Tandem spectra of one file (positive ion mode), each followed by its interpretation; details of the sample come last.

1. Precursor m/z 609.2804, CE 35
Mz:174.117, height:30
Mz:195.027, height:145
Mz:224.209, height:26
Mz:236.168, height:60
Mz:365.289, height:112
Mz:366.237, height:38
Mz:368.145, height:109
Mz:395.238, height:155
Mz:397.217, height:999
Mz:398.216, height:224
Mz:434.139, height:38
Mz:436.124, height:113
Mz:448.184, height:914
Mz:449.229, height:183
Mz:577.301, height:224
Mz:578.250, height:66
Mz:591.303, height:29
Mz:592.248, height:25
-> Best ion formula, uncertain: C33H41N2O9+. Observed at 42.0 min.
Peaks: 398.216 = C20H32NO7+ | 195.027 = C9H7O5+

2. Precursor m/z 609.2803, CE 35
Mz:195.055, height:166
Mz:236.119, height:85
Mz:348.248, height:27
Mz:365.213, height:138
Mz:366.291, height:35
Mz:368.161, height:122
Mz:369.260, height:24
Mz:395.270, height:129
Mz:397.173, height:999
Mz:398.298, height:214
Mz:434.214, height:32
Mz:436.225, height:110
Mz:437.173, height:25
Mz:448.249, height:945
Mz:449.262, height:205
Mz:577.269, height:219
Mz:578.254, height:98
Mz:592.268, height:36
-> Tentatively Reserpine, COC(=O)C1C2CC3c4[nH]c5cc(OC)ccc5c4CCN3CC2CC(OC(=O)c2cc(OC)c(OC)c(OC)c2)C1OC (C33H40N2O9, [M+H]+). This scan alone may not settle the call. Observed at 41.9 min.
Ranked candidates for C33H40N2O9 [M+H]+: Reserpine, COC(=O)C1C2CC3c4[nH]c5cc(OC)ccc5c4CCN3CC2CC(OC(=O)c2cc(OC)c(OC)c(OC)c2)C1OC, p=0.54 | Methoserpidine, COC(=O)C1C2CC3c4[nH]c5ccc(OC)cc5c4CCN3CC2CC(OC(=O)c2cc(OC)c(OC)c(OC)c2)C1OC, p=0.13 | something else, p=0.33
Peaks: 448.249 = C28H34NO4+ (C5H7NO5 lost) | 436.225 = C30H30NO2+ (C3H11NO7 lost) | 365.213 = C24H29O3+ | 195.055 = C12H7N2O+

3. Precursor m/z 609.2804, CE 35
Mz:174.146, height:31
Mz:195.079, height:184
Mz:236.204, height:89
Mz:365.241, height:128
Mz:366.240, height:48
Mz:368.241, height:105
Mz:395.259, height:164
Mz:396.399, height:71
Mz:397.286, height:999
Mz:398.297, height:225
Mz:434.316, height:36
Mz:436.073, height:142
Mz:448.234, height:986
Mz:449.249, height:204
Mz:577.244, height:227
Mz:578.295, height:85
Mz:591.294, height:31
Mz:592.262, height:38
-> Tentatively Reserpine, COC(=O)C1C2CC3c4[nH]c5cc(OC)ccc5c4CCN3CC2CC(OC(=O)c2cc(OC)c(OC)c(OC)c2)C1OC (C33H40N2O9, [M+H]+). This scan alone may not settle the call. Observed at 42.2 min.
Ranked candidates for C33H40N2O9 [M+H]+: Reserpine, COC(=O)C1C2CC3c4[nH]c5cc(OC)ccc5c4CCN3CC2CC(OC(=O)c2cc(OC)c(OC)c(OC)c2)C1OC, p=0.51 | Methoserpidine, COC(=O)C1C2CC3c4[nH]c5ccc(OC)cc5c4CCN3CC2CC(OC(=O)c2cc(OC)c(OC)c(OC)c2)C1OC, p=0.21 | something else, p=0.28
Peaks: 448.234 = C24H34NO7+ (C9H7NO2 lost) | 395.259 = C26H35O3+ | 365.241 = C20H33N2O4+ | 195.079 = C14H11O+

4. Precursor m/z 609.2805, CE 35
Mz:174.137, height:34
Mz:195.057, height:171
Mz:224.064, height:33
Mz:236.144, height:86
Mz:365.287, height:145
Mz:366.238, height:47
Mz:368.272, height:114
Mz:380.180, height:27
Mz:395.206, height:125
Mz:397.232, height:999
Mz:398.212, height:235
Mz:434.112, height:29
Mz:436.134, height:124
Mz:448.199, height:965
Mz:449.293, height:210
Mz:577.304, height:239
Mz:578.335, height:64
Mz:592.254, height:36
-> Tentatively Reserpine, COC(=O)C1C2CC3c4[nH]c5cc(OC)ccc5c4CCN3CC2CC(OC(=O)c2cc(OC)c(OC)c(OC)c2)C1OC (C33H40N2O9, [M+H]+). This scan alone may not settle the call. Observed at 42.0 min.
Ranked candidates for C33H40N2O9 [M+H]+: Reserpine, COC(=O)C1C2CC3c4[nH]c5cc(OC)ccc5c4CCN3CC2CC(OC(=O)c2cc(OC)c(OC)c(OC)c2)C1OC, p=0.57 | Methoserpidine, COC(=O)C1C2CC3c4[nH]c5ccc(OC)cc5c4CCN3CC2CC(OC(=O)c2cc(OC)c(OC)c(OC)c2)C1OC, p=0.14 | something else, p=0.29
Peaks: 398.212 = C27H28NO2+ | 397.232 = C20H33N2O6+ | 365.287 = C26H37O+ | 236.144 = C17H18N+

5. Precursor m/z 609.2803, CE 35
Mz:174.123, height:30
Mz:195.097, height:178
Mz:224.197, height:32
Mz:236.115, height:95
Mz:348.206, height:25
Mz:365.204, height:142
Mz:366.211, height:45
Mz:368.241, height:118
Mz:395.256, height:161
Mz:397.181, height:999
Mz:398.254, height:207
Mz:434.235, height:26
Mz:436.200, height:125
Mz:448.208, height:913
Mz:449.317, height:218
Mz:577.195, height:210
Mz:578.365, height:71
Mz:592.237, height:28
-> Tentatively Reserpine, COC(=O)C1C2CC3c4[nH]c5cc(OC)ccc5c4CCN3CC2CC(OC(=O)c2cc(OC)c(OC)c(OC)c2)C1OC (C33H40N2O9, [M+H]+). This scan alone may not settle the call. Observed at 41.9 min.
Ranked candidates for C33H40N2O9 [M+H]+: Reserpine, COC(=O)C1C2CC3c4[nH]c5cc(OC)ccc5c4CCN3CC2CC(OC(=O)c2cc(OC)c(OC)c(OC)c2)C1OC, p=0.51 | Methoserpidine, COC(=O)C1C2CC3c4[nH]c5ccc(OC)cc5c4CCN3CC2CC(OC(=O)c2cc(OC)c(OC)c(OC)c2)C1OC, p=0.20 | COC(=O)C1C2CC3c4[nH]c5cc(CO)ccc5c4CCN3CC2CC(OC(=O)c2cc(OC)c(OC)c(OC)c2)C1OC, p=0.03 | something else, p=0.26
Peaks: 397.181 = C27H25O3+ | 368.241 = C20H34NO5+ | 366.211 = C16H32NO8+ | 195.097 = C6H15N2O5+

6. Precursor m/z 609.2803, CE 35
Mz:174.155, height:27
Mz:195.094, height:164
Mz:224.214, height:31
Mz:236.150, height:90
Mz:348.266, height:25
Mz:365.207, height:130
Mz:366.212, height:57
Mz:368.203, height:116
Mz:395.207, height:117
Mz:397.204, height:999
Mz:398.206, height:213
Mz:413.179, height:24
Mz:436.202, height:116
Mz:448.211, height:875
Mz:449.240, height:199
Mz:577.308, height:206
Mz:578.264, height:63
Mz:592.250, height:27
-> [M+H]+ of C33H40N2O9; probably Reserpine, COC(=O)C1C2CC3c4[nH]c5cc(OC)ccc5c4CCN3CC2CC(OC(=O)c2cc(OC)c(OC)c(OC)c2)C1OC or a near isomer. This scan alone may not settle the call. Observed at 42.1 min.
Ranked candidates for C33H40N2O9 [M+H]+: Reserpine, COC(=O)C1C2CC3c4[nH]c5cc(OC)ccc5c4CCN3CC2CC(OC(=O)c2cc(OC)c(OC)c(OC)c2)C1OC, p=0.40 | Methoserpidine, COC(=O)C1C2CC3c4[nH]c5ccc(OC)cc5c4CCN3CC2CC(OC(=O)c2cc(OC)c(OC)c(OC)c2)C1OC, p=0.14 | COC(=O)C1=C(OC)C(OC(=O)c2cc(OC)c(OC)c(OC)c2)CC2CN3CCC4c5ccc(OC)cc5NC4C3CC12, p=0.03 | something else, p=0.43
Peaks: 448.211 = C27H30NO5+ (C6H11NO4 lost) | 395.207 = C21H31O7+ | 365.207 = C19H29N2O5+ | 236.150 = C10H22NO5+

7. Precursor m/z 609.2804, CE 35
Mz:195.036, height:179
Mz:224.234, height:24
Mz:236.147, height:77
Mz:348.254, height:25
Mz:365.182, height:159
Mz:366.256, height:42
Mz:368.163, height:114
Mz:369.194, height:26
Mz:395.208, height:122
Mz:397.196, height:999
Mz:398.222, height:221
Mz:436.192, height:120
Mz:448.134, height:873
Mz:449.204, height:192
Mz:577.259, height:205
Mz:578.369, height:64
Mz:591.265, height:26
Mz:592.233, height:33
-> Tentatively Reserpine, COC(=O)C1C2CC3c4[nH]c5cc(OC)ccc5c4CCN3CC2CC(OC(=O)c2cc(OC)c(OC)c(OC)c2)C1OC (C33H40N2O9, [M+H]+). This scan alone may not settle the call. Observed at 42.1 min.
Ranked candidates for C33H40N2O9 [M+H]+: Reserpine, COC(=O)C1C2CC3c4[nH]c5cc(OC)ccc5c4CCN3CC2CC(OC(=O)c2cc(OC)c(OC)c(OC)c2)C1OC, p=0.50 | Methoserpidine, COC(=O)C1C2CC3c4[nH]c5ccc(OC)cc5c4CCN3CC2CC(OC(=O)c2cc(OC)c(OC)c(OC)c2)C1OC, p=0.16 | COC(=O)C1=C(OC)C(OC(=O)c2cc(OC)c(OC)c(OC)c2)CC2CN3CCC4c5ccc(OC)cc5NC4C3CC12, p=0.03 | something else, p=0.31
Peaks: 577.259 = C32H37N2O8+ (CH4O lost) | 395.208 = C21H31O7+ | 368.163 = C25H22NO2+ | 365.182 = C16H29O9+

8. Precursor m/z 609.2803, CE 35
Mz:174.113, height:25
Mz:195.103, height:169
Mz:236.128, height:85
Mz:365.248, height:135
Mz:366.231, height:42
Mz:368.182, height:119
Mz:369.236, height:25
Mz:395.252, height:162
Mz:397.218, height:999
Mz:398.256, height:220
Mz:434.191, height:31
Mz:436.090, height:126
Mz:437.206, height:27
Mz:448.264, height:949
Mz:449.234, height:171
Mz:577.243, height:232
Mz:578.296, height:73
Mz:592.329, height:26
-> Best ion formula, uncertain: C33H41N2O9+. Observed at 41.9 min.
Peaks: 449.234 = C28H33O5+ (C5H8N2O4 lost) | 448.264 = C32H34NO+ (CH7NO8 lost) | 395.252 = C21H35N2O5+ | 365.248 = C25H33O2+ | 236.128 = C13H18NO3+ | 195.103 = C11H15O3+

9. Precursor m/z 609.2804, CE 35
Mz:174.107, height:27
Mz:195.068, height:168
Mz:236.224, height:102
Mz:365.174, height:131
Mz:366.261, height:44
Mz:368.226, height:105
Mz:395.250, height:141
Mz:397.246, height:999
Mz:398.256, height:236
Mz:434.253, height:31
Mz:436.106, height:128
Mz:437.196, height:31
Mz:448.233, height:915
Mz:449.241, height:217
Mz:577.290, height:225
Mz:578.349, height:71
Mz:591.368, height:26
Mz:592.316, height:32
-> Tentatively Reserpine, COC(=O)C1C2CC3c4[nH]c5cc(OC)ccc5c4CCN3CC2CC(OC(=O)c2cc(OC)c(OC)c(OC)c2)C1OC (C33H40N2O9, [M+H]+). This scan alone may not settle the call. Observed at 41.8 min.
Ranked candidates for C33H40N2O9 [M+H]+: Reserpine, COC(=O)C1C2CC3c4[nH]c5cc(OC)ccc5c4CCN3CC2CC(OC(=O)c2cc(OC)c(OC)c(OC)c2)C1OC, p=0.57 | Methoserpidine, COC(=O)C1C2CC3c4[nH]c5ccc(OC)cc5c4CCN3CC2CC(OC(=O)c2cc(OC)c(OC)c(OC)c2)C1OC, p=0.14 | something else, p=0.29
Peaks: 448.233 = C24H34NO7+ (C9H7NO2 lost) | 436.106 = C23H18NO8+ (C10H23NO lost)

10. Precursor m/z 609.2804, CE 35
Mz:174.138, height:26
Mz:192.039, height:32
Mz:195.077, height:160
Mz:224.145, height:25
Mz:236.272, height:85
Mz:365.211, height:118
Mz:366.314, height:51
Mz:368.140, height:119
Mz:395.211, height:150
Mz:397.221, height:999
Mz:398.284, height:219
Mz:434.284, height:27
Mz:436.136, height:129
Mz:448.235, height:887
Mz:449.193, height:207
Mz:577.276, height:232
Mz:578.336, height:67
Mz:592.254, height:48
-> Tentatively Reserpine, COC(=O)C1C2CC3c4[nH]c5cc(OC)ccc5c4CCN3CC2CC(OC(=O)c2cc(OC)c(OC)c(OC)c2)C1OC (C33H40N2O9, [M+H]+). This scan alone may not settle the call. Observed at 42.2 min.
Ranked candidates for C33H40N2O9 [M+H]+: Reserpine, COC(=O)C1C2CC3c4[nH]c5cc(OC)ccc5c4CCN3CC2CC(OC(=O)c2cc(OC)c(OC)c(OC)c2)C1OC, p=0.63 | Methoserpidine, COC(=O)C1C2CC3c4[nH]c5ccc(OC)cc5c4CCN3CC2CC(OC(=O)c2cc(OC)c(OC)c(OC)c2)C1OC, p=0.10 | something else, p=0.27
Peaks: 592.254 = C33H38NO9+ (NH3 lost) | 448.235 = C24H34NO7+ (C9H7NO2 lost) | 436.136 = C24H22NO7+ (C9H19NO2 lost) | 398.284 = C29H36N+ | 395.211 = C27H27N2O+ | 195.077 = C9H11N2O3+

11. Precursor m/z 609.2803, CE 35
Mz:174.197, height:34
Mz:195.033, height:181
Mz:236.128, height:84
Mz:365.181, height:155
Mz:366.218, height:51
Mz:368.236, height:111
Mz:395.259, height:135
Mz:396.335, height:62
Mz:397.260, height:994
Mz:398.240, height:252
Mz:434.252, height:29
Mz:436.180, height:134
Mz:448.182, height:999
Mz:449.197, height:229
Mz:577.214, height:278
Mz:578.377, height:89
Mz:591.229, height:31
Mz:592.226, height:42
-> Tentatively Reserpine, COC(=O)C1C2CC3c4[nH]c5cc(OC)ccc5c4CCN3CC2CC(OC(=O)c2cc(OC)c(OC)c(OC)c2)C1OC (C33H40N2O9, [M+H]+). This scan alone may not settle the call. Observed at 42.0 min.
Ranked candidates for C33H40N2O9 [M+H]+: Reserpine, COC(=O)C1C2CC3c4[nH]c5cc(OC)ccc5c4CCN3CC2CC(OC(=O)c2cc(OC)c(OC)c(OC)c2)C1OC, p=0.50 | Methoserpidine, COC(=O)C1C2CC3c4[nH]c5ccc(OC)cc5c4CCN3CC2CC(OC(=O)c2cc(OC)c(OC)c(OC)c2)C1OC, p=0.11 | something else, p=0.39
Peaks: 449.197 = C27H29O6+ (C6H12N2O3 lost) | 395.259 = C26H35O3+ | 368.236 = C27H30N+ | 365.181 = C16H29O9+ | 236.128 = C13H18NO3+

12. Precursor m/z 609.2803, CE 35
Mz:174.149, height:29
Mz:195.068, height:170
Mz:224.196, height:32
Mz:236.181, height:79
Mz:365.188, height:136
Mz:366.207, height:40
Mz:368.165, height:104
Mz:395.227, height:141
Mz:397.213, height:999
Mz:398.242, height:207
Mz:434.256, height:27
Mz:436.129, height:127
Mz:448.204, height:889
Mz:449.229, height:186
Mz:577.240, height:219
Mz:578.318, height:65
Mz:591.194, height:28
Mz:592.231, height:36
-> Tentatively Reserpine, COC(=O)C1C2CC3c4[nH]c5cc(OC)ccc5c4CCN3CC2CC(OC(=O)c2cc(OC)c(OC)c(OC)c2)C1OC (C33H40N2O9, [M+H]+). Observed at 42.2 min.
Ranked candidates for C33H40N2O9 [M+H]+: Reserpine, COC(=O)C1C2CC3c4[nH]c5cc(OC)ccc5c4CCN3CC2CC(OC(=O)c2cc(OC)c(OC)c(OC)c2)C1OC, p=0.68 | Methoserpidine, COC(=O)C1C2CC3c4[nH]c5ccc(OC)cc5c4CCN3CC2CC(OC(=O)c2cc(OC)c(OC)c(OC)c2)C1OC, p=0.11 | COC(=O)C1=C2Nc3cc(OC)c(OC)cc3C23CCN2CCCC(C(C)OC(=O)c4cc(OC)c(OC)c(OC)c4)(C1)C23 (in silico), p=0.03 | something else, p=0.18
Peaks: 368.165 = C25H22NO2+

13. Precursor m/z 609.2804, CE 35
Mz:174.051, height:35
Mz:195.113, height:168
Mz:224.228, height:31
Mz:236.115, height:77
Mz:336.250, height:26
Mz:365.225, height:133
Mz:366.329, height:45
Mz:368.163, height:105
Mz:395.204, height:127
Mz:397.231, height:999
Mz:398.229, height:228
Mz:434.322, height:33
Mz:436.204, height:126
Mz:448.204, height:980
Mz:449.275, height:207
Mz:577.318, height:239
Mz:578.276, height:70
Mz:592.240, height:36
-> Best ion formula, uncertain: C33H41N2O9+. Observed at 42.1 min.
Peaks: 368.163 = C25H22NO2+ | 195.113 = C10H15N2O2+

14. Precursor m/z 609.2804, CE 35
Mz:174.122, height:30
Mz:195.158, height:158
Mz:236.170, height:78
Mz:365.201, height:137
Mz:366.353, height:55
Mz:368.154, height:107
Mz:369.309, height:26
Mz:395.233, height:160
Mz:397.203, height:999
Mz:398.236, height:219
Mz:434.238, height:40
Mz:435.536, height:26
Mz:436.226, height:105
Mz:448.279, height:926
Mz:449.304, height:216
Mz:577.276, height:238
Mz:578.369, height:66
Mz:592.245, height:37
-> Tentatively Reserpine, COC(=O)C1C2CC3c4[nH]c5cc(OC)ccc5c4CCN3CC2CC(OC(=O)c2cc(OC)c(OC)c(OC)c2)C1OC (C33H40N2O9, [M+H]+). This scan alone may not settle the call. Observed at 41.9 min.
Ranked candidates for C33H40N2O9 [M+H]+: Reserpine, COC(=O)C1C2CC3c4[nH]c5cc(OC)ccc5c4CCN3CC2CC(OC(=O)c2cc(OC)c(OC)c(OC)c2)C1OC, p=0.54 | Methoserpidine, COC(=O)C1C2CC3c4[nH]c5ccc(OC)cc5c4CCN3CC2CC(OC(=O)c2cc(OC)c(OC)c(OC)c2)C1OC, p=0.10 | something else, p=0.36
Peaks: 449.304 = C30H41O3+ (C3N2O6 lost) | 436.226 = C30H30NO2+ (C3H11NO7 lost) | 397.203 = C24H29O5+ | 395.233 = C24H31N2O3+ | 365.201 = C26H25N2+

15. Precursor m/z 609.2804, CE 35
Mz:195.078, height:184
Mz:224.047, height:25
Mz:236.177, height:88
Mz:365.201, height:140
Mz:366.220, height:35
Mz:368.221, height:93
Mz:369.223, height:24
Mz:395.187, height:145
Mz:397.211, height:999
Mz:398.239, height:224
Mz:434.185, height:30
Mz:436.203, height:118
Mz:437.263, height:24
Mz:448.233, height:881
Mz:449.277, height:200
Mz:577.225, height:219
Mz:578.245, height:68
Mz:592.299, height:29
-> Best ion formula, uncertain: C33H41N2O9+. Observed at 42.0 min.
Ranked candidates for C33H40N2O9 [M+H]+: Methoserpidine, COC(=O)C1C2CC3c4[nH]c5ccc(OC)cc5c4CCN3CC2CC(OC(=O)c2cc(OC)c(OC)c(OC)c2)C1OC, p=0.31 | Reserpine, COC(=O)C1C2CC3c4[nH]c5cc(OC)ccc5c4CCN3CC2CC(OC(=O)c2cc(OC)c(OC)c(OC)c2)C1OC, p=0.11 | something else, p=0.58
Peaks: 448.233 = C24H34NO7+ (C9H7NO2 lost) | 397.211 = C23H29N2O4+ | 395.187 = C24H27O5+ | 368.221 = C23H30NO3+ | 365.201 = C26H25N2+ | 195.078 = C14H11O+

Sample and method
Source given for the study: Cucurbita maxima
Acquired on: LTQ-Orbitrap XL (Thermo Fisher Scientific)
Sample: isolate: KDRI2022_SE67_CM0001; tissue: fruit; organism: Cucurbita maxima; treatment: raw
Data set: LC-MS analysis of boiled squash
